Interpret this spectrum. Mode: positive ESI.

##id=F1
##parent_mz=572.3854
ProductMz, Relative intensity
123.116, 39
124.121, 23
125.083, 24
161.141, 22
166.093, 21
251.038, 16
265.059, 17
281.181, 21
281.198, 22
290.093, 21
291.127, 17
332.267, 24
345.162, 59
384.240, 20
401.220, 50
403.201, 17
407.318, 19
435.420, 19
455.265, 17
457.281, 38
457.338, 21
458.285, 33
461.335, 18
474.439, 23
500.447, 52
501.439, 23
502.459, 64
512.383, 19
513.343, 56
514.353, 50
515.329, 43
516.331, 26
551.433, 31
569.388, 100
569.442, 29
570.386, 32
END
Low-mass fragments fit 161.141 C6H17N4O+, 123.116 C9H15+. Formula: undetermined. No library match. Observed at 518 s.

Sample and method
Sample origin: Homo sapiens
MS platform: maXis
Sample metadata: method: C18 reverse phase, ESI positive, maXis; clinical group: healthy, caries free; extract: methanol-water (4:1); dentition stage: Mixed; material: saliva
Project: Children Saliva
